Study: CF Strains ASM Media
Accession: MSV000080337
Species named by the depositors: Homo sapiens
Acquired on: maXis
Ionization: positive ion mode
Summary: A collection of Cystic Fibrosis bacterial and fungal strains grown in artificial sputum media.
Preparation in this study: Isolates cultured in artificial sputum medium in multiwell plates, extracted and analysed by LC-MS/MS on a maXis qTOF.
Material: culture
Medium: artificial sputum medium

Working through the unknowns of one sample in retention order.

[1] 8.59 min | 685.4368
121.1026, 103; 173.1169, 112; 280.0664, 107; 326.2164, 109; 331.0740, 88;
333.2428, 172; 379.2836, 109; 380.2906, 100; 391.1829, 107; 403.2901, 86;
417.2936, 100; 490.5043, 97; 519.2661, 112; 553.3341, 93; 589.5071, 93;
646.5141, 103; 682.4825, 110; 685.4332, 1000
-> Best ion formula, uncertain: C42H63NaO4P+. This ion alone may not settle the call.

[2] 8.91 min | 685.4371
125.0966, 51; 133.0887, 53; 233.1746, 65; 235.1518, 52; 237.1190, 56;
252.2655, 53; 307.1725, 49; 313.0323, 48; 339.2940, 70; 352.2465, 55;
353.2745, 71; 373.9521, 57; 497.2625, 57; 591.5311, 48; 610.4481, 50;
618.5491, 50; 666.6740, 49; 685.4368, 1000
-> Best ion formula, uncertain: C42H63NaO4P+. This ion alone may not settle the call.

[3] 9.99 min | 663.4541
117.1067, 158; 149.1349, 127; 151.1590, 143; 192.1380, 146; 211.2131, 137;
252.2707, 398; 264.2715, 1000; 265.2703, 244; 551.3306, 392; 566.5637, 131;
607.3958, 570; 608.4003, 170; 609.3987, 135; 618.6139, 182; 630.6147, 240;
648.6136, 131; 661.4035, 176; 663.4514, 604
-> Ion formula C42H64O4P+; adduct and structure open. This scan alone may not settle the call. Much of the strong signal is not assigned to this ion.

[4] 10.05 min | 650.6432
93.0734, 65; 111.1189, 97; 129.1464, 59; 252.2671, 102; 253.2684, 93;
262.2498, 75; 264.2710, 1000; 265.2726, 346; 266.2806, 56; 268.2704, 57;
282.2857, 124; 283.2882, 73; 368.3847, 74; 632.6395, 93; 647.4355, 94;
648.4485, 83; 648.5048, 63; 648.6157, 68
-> Ion formula C42H84NO3+; adduct and structure open.

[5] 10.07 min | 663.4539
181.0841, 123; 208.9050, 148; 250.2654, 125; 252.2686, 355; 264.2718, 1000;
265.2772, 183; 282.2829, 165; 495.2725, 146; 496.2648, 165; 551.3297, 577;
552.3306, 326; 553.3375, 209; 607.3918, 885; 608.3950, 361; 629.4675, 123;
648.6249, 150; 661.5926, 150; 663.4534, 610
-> Best ion formula, uncertain: C42H64O4P+. Much of the strong signal is not assigned to this ion.

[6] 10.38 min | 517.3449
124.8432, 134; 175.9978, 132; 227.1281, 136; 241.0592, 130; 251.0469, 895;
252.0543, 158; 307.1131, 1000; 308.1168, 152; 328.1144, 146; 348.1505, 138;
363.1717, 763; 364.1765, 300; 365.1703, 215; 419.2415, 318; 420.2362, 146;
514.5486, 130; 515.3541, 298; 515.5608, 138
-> Formula: undetermined. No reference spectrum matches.

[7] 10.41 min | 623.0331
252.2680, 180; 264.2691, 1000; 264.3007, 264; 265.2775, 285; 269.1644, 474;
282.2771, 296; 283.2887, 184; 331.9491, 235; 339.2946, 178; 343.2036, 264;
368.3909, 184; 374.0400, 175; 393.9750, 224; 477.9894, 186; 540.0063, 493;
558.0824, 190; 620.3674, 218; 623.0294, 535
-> Formula: undetermined. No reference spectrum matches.

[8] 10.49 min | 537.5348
252.2685, 24; 264.2689, 94 = C18H34N+; 265.2737, 50; 281.2958, 167 = C18H37N2+; 282.2799, 1000 = C18H36NO+;
283.2840, 163; 284.2831, 25; 299.3066, 171 = C18H39N2O+; 300.3096, 28; 310.3099, 37
-> [M+H]+ of C34H68N2O2; a weak lead is N-[2-(hexadecanoylamino)ethyl]hexadecanamide, CCCCCCCCCCCCCCCC(=O)NCCNC(=O)CCCCCCCCCCCCCCC or something close to it.
Possible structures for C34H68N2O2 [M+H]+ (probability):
N-[2-(hexadecanoylamino)ethyl]hexadecanamide, CCCCCCCCCCCCCCCC(=O)NCCNC(=O)CCCCCCCCCCCCCCC: 0.67
something else: 0.33

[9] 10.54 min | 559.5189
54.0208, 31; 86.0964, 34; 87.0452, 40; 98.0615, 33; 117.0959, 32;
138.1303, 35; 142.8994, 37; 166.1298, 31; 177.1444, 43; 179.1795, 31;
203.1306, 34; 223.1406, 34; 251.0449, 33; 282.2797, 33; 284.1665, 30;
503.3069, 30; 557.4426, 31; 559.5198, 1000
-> Ion formula C34H68N2NaO2+; adduct and structure open. This ion alone may not settle the call.

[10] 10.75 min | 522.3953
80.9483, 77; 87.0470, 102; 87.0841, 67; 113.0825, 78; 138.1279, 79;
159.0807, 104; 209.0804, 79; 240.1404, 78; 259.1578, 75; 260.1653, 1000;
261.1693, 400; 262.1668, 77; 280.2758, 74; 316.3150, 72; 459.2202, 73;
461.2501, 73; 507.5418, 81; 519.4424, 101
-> By mass alone: 138.1279 C9H16N+. Formula: undetermined. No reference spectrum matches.

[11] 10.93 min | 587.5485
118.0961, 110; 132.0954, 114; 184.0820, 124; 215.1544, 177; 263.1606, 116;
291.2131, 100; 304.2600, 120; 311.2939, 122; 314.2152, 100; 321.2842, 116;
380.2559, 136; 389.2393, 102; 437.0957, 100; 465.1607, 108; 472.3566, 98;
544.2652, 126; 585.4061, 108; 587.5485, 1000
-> Best ion formula, uncertain: C36H72N2NaO2+. This ion alone may not settle the call.

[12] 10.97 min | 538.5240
73.0492, 34; 95.0871, 34; 140.9056, 32; 264.2706, 571 = C18H34N+; 265.2732, 60;
266.2769, 42; 281.2986, 209; 282.1318, 35; 282.2802, 1000 = C18H36NO+; 283.2838, 180;
284.2860, 34; 286.1842, 92; 299.3080, 157; 300.3177, 97; 385.2531, 34;
414.1849, 33; 500.9893, 38; 520.5085, 48 = C34H66NO2+ (loss of H2O)
-> Likely the lipid Cer 34:1;O2 (C34H67NO3, [M+H]+). This scan alone may not settle the call.

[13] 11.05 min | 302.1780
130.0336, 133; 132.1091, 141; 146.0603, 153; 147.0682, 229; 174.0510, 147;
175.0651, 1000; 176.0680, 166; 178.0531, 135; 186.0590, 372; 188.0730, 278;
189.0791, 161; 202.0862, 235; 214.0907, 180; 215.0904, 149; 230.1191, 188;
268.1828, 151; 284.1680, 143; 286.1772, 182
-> Losses from the precursor: H2O to 284.1680. Formula candidates: C15H28NO3S+ (56% of fragment height). If right, neutral C15H27NO3S, [M+H]+. If C15H28NO3S+: assigned ions: 284.1680 C15H26NO2S+, 230.1191 C11H20NO2S+, 214.0907 C10H16NO2S+, 188.0730 C8H14NO2S+, 186.0590 C8H12NO2S+, 178.0531 C6H12NO3S+, 146.0603 C9H8NO+. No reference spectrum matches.

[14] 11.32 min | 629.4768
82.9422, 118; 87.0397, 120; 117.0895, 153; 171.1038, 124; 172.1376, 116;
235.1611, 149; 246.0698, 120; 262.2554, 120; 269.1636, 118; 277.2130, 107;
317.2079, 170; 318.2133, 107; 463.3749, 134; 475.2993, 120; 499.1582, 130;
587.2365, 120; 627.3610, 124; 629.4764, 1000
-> Best ion formula, uncertain: C37H66NaO6+. This scan alone may not settle the call.

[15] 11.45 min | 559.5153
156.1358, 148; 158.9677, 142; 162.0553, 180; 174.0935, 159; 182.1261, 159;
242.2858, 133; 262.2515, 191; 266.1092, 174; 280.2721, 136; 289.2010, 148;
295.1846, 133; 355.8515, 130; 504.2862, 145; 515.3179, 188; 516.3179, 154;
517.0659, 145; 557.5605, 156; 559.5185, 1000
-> Best ion formula, uncertain: C34H68N2NaO2+. This ion alone may not settle the call.
